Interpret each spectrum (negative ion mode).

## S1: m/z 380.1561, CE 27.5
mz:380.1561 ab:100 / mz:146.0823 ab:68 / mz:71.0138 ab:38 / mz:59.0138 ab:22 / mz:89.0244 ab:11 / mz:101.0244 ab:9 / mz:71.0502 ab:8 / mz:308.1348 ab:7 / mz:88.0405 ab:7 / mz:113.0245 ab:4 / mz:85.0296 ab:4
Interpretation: [M-H]- of C15H27NO10; probably CC(C)(COC1OC(CO)C(O)C(O)C1O)C(O)C(=O)NCCC(=O)O or a near isomer.
Structure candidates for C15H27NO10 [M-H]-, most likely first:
- CC(C)(COC1OC(CO)C(O)C(O)C1O)C(O)C(=O)NCCC(=O)O (71%)
- other (29%)
Fragment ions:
- m/z 59.0138 C2H3O2-
- m/z 71.0138 C3H3O2-
- m/z 71.0502 C4H7O-
- m/z 85.0296 C4H5O2-
- m/z 88.0405 C3H6NO2-
- m/z 89.0244 C3H5O3-
- m/z 101.0244 C4H5O3-
- m/z 113.0245 C5H5O3-
- m/z 146.0823 C6H12NO3-
- m/z 308.1348 C12H22NO8-
- m/z 380.1561 C15H26NO10- precursor

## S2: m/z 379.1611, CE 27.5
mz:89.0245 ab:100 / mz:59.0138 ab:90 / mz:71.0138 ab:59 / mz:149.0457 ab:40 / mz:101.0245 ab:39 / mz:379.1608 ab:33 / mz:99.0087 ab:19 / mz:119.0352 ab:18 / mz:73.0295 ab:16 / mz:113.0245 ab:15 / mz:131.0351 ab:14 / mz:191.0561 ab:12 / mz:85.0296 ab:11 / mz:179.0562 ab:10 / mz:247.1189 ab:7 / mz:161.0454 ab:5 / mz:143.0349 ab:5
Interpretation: [M-H]- of C16H28O10; a weak lead is 3-Methyl-3-butenyl apiosyl-(1->6)-glucoside, C=C(C)CCOC1OC(COC2OCC(O)(CO)C2O)C(O)C(O)C1O or something close to it.
Structure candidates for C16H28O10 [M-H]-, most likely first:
- 3-Methyl-3-butenyl apiosyl-(1->6)-glucoside, C=C(C)CCOC1OC(COC2OCC(O)(CO)C2O)C(O)C(O)C1O (10%)
- other (90%)
Fragment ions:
- m/z 59.0138 C2H3O2-
- m/z 71.0138 C3H3O2-
- m/z 73.0295 C3H5O2-
- m/z 85.0296 C4H5O2-
- m/z 89.0245 C3H5O3-
- m/z 99.0087 C4H3O3-
- m/z 101.0245 C4H5O3-
- m/z 113.0245 C5H5O3-
- m/z 119.0352 C4H7O4-
- m/z 131.0351 C5H7O4-
- m/z 143.0349 C6H7O4-
- m/z 149.0457 C5H9O5-
- m/z 161.0454 C6H9O5-
- m/z 179.0562 C6H11O6-
- m/z 191.0561 C7H11O6-
- m/z 247.1189 C11H19O6-
- m/z 379.1608 C16H27O10- precursor

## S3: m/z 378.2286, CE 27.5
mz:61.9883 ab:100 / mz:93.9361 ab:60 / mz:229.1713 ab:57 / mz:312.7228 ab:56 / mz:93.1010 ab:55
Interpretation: Best ion formula, uncertain: C21H32NO5-. Much of the strong signal is not assigned to this ion.

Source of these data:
Species named by the depositors: Toxicodendron succedaneum
Acquired on: Q Exactive
Project: Reference metabolome of Toxicodendron succedaneum, several tissues, redundant spectra removed
